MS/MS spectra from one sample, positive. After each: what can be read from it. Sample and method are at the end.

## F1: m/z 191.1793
{"mzs": [55.0547, 57.0703, 67.0546, 69.0703, 79.0545, 81.0701, 83.0856, 93.0701, 95.0856, 97.1009, 100.0245, 105.9630, 107.0856, 109.1011, 110.0086, 119.0856, 121.1012, 123.1166, 128.0192, 135.1168, 136.1200, 139.9820, 149.1326, 149.9528, 151.0353, 167.9634, 167.9775, 191.1794], "intensities": [5, 4, 7, 8, 7, 13, 16, 18, 17, 6, 2, 100, 28, 18, 4, 2, 44, 5, 23, 80, 5, 6, 19, 20, 6, 13, 5, 61], "label": ["C4H7+ (C10H16 lost)", "C4H9+ (C10H14 lost)", "C5H7+ (C9H16 lost)", "C5H9+ (C9H14 lost)", "C6H7+ (C8H16 lost)", "C6H9+ (C8H14 lost)", "C6H11+ (C8H12 lost)", "C7H9+ (C7H14 lost)", "C7H11+ (C7H12 lost)", "C7H13+ (C7H10 lost)", "", "", "C8H11+ (C6H12 lost)", "C8H13+ (C6H10 lost)", "", "", "C9H13+ (C5H10 lost)", "C9H15+ (C5H8 lost)", "", "C10H15+ (C4H8 lost)", "", "", "C11H17+ (C3H6 lost)", "", "", "", "", "precursor"]}
Result: Ion formula C14H23+; adduct and structure open. Estimated probability 1.00. RT = 5.4 min

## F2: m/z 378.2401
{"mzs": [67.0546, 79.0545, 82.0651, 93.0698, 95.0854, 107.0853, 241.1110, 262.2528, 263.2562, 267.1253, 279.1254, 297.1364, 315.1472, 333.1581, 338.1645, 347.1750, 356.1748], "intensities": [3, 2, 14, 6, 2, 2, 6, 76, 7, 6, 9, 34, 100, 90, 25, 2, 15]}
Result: Ion formula probably C18H37NO5P+. Some main peaks are unassigned, so the spectrum may be mixed. RT = 5.2 min

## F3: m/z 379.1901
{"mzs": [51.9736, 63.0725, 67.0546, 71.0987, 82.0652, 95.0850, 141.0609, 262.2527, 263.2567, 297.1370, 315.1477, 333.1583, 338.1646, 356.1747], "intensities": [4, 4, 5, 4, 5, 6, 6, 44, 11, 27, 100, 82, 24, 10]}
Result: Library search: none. No confident formula. Low-mass fragments fit 95.0850 C7H11+, 82.0652 C5H8N+, 67.0546 C5H7+. RT = 5.3 min

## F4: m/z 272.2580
{"mzs": [57.0699, 58.0650, 84.9592, 86.0601, 100.0756, 191.1056, 192.9099, 227.1273, 254.2475, 255.2508, 272.2581], "intensities": [2, 2, 2, 9, 16, 2, 2, 3, 100, 6, 42], "label": ["", "", "", "C4H8NO+ (C12H26O lost)", "C5H10NO+ (C11H24O lost)", "", "", "", "C16H32NO+ (H2O lost)", "", "precursor"]}
Result: C16H34NO2+; most likely C16H33NO2 as [M+H]+. No structure assigned. Estimated probability 0.80. RT = 5.2 min.
Ranked candidates for C16H33NO2 [M+H]+: CCCCCCCCCCCCN1CCOC(O)C1 (in silico) 11%; something else 89%

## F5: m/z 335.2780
{"mzs": [55.0547, 57.0704, 67.0547, 69.0452, 69.0702, 71.0857, 81.0700, 83.0856, 84.9597, 85.1011, 89.0597, 93.0699, 95.0855, 97.1012, 107.0850, 109.0645, 109.1011, 119.0853, 121.1009, 123.0801, 133.0858, 135.1167, 137.0963, 163.1475, 195.1227, 245.2257, 263.2364, 280.2636], "intensities": [8, 37, 11, 6, 9, 33, 26, 21, 28, 37, 100, 6, 37, 9, 5, 6, 21, 6, 7, 7, 43, 8, 5, 6, 12, 11, 10, 11], "label": ["C4H7+", "C4H9+", "C5H7+", "", "C5H9+", "C5H11+", "C6H9+", "C6H11+", "", "C6H13+", "", "C7H9+", "C7H11+", "C7H13+", "C8H11+", "C7H9O+", "C8H13+", "C9H11+", "C9H13+", "C8H11O+", "", "C10H15+", "C9H13O+ (C9H26O4 lost)", "C12H19+ (C6H20O5 lost)", "C8H19O5+ (C10H20 lost)", "C18H29+ (H10O5 lost)", "C18H31O+ (H8O4 lost)", ""]}
Result: C18H39O5+; most likely C18H38O5 as [M+H]+. No structure assigned. A better scan would help confirm this. Estimated probability 0.85. RT = 6.4 min.
Ranked candidates for C18H38O5 [M+H]+: 2-[2-[2-(2-decoxyethoxy)ethoxy]ethoxy]ethanol, CCCCCCCCCCOCCOCCOCCOCCO 18%; something else 82%

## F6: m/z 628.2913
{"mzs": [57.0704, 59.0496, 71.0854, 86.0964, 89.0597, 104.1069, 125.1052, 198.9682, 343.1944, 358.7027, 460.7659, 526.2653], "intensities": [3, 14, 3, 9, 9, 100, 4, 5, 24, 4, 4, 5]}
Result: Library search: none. No confident formula. Low-mass fragments fit 104.1069 C5H14NO+, 89.0597 C4H9O2+, 86.0964 C5H12N+, 59.0496 C3H7O+. Commonly read as 104.1069 (choline), though other structures fit. RT = 6.1 min

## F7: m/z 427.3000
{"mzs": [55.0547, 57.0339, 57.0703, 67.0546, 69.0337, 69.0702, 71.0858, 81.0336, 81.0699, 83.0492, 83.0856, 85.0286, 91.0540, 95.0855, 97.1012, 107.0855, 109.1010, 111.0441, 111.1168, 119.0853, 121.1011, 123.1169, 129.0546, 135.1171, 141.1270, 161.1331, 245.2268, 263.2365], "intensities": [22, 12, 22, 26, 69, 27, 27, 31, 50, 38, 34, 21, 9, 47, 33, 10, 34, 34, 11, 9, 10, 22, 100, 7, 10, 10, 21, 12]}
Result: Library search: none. No confident formula. Low-mass fragments fit 135.1171 C10H15+, 129.0546 C6H9O3+, 123.1169 C9H15+, 121.1011 C9H13+, 119.0853 C9H11+, 111.1168 C8H15+, 111.0441 C6H7O2+, 109.1010 C8H13+, 107.0855 C8H11+, 97.1012 C7H13+, 95.0855 C7H11+, 91.0540 C7H7+, 85.0286 C4H5O2+, 83.0856 C6H11+, 83.0492 C5H7O+, 81.0699 C6H9+, 81.0336 C5H5O+, 71.0858 C5H11+, 69.0702 C5H9+, 69.0337 C4H5O+, 67.0546 C5H7+, 57.0703 C4H9+, 57.0339 C3H5O+, 55.0547 C4H7+. RT = 6.4 min

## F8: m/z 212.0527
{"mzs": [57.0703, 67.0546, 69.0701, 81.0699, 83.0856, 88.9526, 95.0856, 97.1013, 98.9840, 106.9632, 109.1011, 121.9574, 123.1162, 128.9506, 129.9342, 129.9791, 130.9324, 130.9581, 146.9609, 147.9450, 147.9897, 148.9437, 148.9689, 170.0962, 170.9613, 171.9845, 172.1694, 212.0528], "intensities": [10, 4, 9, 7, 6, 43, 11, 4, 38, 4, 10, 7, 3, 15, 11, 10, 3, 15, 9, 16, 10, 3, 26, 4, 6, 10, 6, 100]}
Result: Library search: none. No confident formula. Low-mass fragments fit 57.0703 C4H9+. RT = 6.2 min

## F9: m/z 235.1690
{"mzs": [57.0703, 67.0545, 81.0700, 93.0698, 95.0855, 107.0854, 109.1012, 119.0853, 121.1010, 123.0443, 123.1168, 133.1009, 135.1166, 147.1163, 149.1322, 150.0982, 161.1321, 171.0328, 175.1476, 179.1065, 180.1095, 189.0424, 193.9297, 213.0111, 217.1949, 235.1691], "intensities": [19, 1, 3, 1, 4, 1, 3, 1, 2, 1, 1, 1, 1, 1, 1, 1, 1, 1, 1, 26, 1, 1, 1, 1, 2, 100], "label": ["C4H9+ (C11H14O2 lost)", "C5H7+ (C10H16O2 lost)", "C6H9+ (C9H14O2 lost)", "C7H9+ (C8H14O2 lost)", "C7H11+ (C8H12O2 lost)", "C8H11+ (C7H12O2 lost)", "C8H13+ (C7H10O2 lost)", "", "C9H13+ (C6H10O2 lost)", "C7H7O2+ (C8H16 lost)", "", "", "C10H15+ (C5H8O2 lost)", "", "", "", "", "", "", "C11H15O2+ (C4H8 lost)", "", "", "", "", "", "precursor"]}
Result: Likely 3,5-Ditert-butyl-4-hydroxybenzaldehyde, CC(C)(C)c1cc(C=O)cc(C(C)(C)C)c1O (C15H22O2, [M+H]+). Estimated probability 0.84. RT = 6.3 min.
Ranked candidates for C15H22O2 [M+H]+: 3,5-Ditert-butyl-4-hydroxybenzaldehyde, CC(C)(C)c1cc(C=O)cc(C(C)(C)C)c1O 84%; 3,5-Di-tert-butylsalicylaldehyde, CC(C)(C)c1cc(C=O)c(O)c(C(C)(C)C)c1 6%; something else 10%

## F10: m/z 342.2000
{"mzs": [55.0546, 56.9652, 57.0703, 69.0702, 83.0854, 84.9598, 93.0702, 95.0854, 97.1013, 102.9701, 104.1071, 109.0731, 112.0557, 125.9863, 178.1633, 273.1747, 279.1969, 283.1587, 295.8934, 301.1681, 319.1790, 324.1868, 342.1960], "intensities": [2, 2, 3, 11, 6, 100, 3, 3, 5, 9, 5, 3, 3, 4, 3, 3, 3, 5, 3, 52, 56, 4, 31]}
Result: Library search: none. No confident formula. Low-mass fragments fit 83.0854 C6H11+, 69.0702 C5H9+. RT = 6.0 min

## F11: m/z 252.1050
{"mzs": [55.0547, 56.9652, 57.0704, 67.0545, 69.0701, 71.0857, 75.0933, 81.0699, 83.0858, 93.0697, 95.0491, 95.0854, 97.0652, 107.0857, 109.1011, 111.1171, 121.1010, 123.0803, 133.1016, 135.1160, 211.1007, 214.8839, 220.0793, 222.0584, 229.1103, 237.0816, 238.0860, 252.1051], "intensities": [1, 1, 1, 1, 1, 1, 1, 3, 2, 1, 1, 4, 1, 1, 2, 1, 1, 1, 1, 1, 5, 1, 3, 12, 1, 22, 1, 100], "label": ["", "", "", "C5H7+ (C8H11NO2S lost)", "C5H9+ (C8H9NO2S lost)", "", "", "C6H9+ (C7H9NO2S lost)", "C6H11+ (C7H7NO2S lost)", "C7H9+ (C6H9NO2S lost)", "", "C7H11+ (C6H7NO2S lost)", "", "C8H11+ (C5H7NO2S lost)", "C8H13+ (C5H5NO2S lost)", "", "C9H13+ (C4H5NO2S lost)", "", "", "", "", "", "C12H14NOS+ (CH4O lost)", "C11H12NO2S+ (C2H6 lost)", "", "C12H15NO2S+•", "", "precursor"]}
Result: Ion formula probably C13H18NO2S+. Estimated probability 0.69. RT = 5.9 min

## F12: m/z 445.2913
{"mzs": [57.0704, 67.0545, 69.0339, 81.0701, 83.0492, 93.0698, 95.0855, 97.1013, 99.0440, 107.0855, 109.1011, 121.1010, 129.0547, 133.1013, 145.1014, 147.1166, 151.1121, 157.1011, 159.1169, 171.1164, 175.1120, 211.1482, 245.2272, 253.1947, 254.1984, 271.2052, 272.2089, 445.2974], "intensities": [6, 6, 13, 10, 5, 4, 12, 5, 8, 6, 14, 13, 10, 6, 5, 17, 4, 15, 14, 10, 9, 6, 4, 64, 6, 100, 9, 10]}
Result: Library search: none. Formula candidates: C22H41N2O7+, score 0.67. The first would be C22H40N2O7 as [M+H]+. Assuming C22H41N2O7+: main product ions: 271.2052 C19H27O+, 253.1947 C19H25+, 245.2272 C18H29+, 211.1482 C16H19+, 175.1120 C12H15O+, 171.1164 C13H15+, 159.1169 C12H15+, 157.1011 C12H13+, 151.1121 C10H15O+, 147.1166 C11H15+, 145.1014 C11H13+, 133.1013 C10H13+, 129.0547 C6H9O3+, 121.1010 C9H13+, 109.1011 C8H13+, 107.0855 C8H11+, 99.0440 C5H7O2+, 97.1013 C7H13+, 95.0855 C7H11+, 93.0698 C7H9+, 83.0492 C5H7O+, 81.0701 C6H9+, 69.0339 C4H5O+, 67.0545 C5H7+, 57.0704 C4H9+. RT = 6.5 min

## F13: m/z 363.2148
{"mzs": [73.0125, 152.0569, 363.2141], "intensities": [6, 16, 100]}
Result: Ion formula probably C19H32NaO5+. This ion alone may not settle the call. RT = 5.1 min

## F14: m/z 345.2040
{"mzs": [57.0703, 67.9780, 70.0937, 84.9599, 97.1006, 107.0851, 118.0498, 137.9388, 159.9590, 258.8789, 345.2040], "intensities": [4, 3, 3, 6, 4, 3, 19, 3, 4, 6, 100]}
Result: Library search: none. No confident formula. Low-mass fragments fit 118.0498 C4H8NO3+, 107.0851 C8H11+, 97.1006 C7H13+, 57.0703 C4H9+. RT = 5.8 min

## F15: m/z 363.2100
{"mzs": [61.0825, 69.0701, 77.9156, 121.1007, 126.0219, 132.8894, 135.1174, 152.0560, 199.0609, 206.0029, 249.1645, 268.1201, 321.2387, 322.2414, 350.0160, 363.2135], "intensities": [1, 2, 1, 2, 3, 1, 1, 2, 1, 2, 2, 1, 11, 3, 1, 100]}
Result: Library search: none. No confident formula. Low-mass fragments fit 135.1174 C10H15+, 121.1007 C9H13+, 69.0701 C5H9+. RT = 6.5 min

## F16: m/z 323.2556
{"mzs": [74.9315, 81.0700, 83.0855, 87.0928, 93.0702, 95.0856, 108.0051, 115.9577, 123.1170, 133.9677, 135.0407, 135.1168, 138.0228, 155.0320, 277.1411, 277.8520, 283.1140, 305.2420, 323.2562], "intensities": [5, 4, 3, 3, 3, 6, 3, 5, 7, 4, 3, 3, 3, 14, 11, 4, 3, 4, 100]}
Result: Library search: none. No confident formula. Low-mass fragments fit 123.1170 C9H15+, 95.0856 C7H11+, 93.0702 C7H9+, 83.0855 C6H11+, 81.0700 C6H9+. RT = 5.6 min

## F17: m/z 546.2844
{"mzs": [60.0812, 86.0965, 87.0998, 88.0394, 98.9842, 104.1069, 106.0499, 119.0856, 124.9997, 184.0733, 185.0768, 186.0778, 361.2733], "intensities": [3, 14, 3, 8, 2, 7, 4, 3, 6, 100, 27, 7, 2], "label": ["", "C5H12N+", "", "C3H6NO2+", "", "C5H14NO+", "C3H8NO3+", "", "C2H6O4P+", "C5H15NO4P+", "", "", ""]}
Result: A weak lead: LPS 20:4, C26H44NO9P, [M+H]+. Estimated probability 0.67. RT = 6.0 min

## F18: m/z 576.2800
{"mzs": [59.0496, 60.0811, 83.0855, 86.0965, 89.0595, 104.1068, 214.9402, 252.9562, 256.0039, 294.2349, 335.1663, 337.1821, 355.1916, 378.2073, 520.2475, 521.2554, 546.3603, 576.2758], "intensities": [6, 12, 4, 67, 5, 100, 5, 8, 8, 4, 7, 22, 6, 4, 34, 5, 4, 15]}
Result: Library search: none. No confident formula. Low-mass fragments fit 104.1068 C5H14NO+, 86.0965 C5H12N+, 60.0811 C3H10N+, 59.0496 C3H7O+. Commonly read as 104.1068 (choline), 86.0965 (leucine or isoleucine immonium), though other structures fit. RT = 6.4 min

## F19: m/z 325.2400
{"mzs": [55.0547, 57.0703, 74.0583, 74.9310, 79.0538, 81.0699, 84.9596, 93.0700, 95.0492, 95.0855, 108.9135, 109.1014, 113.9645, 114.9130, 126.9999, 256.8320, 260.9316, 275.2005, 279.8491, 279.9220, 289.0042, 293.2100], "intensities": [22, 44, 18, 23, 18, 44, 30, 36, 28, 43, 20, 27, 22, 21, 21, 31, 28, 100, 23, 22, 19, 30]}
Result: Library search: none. No confident formula. Low-mass fragments fit 109.1014 C8H13+, 95.0855 C7H11+, 95.0492 C6H7O+, 93.0700 C7H9+, 81.0699 C6H9+, 79.0538 C6H7+, 57.0703 C4H9+, 55.0547 C4H7+. RT = 5.3 min

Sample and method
Organism or sample type: Mus musculus
Mass spectrometer: Q Exactive
Preparation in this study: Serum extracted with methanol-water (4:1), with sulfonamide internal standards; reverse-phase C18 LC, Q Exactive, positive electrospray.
Sample: material: serum; health: healthy; extract: methanol-water (4:1); method: C18 reverse phase, positive mode, Q Exactive; treatment: control (no sleep deprivation); strain: C57BL/6N
Study: ONR Primary - plasma
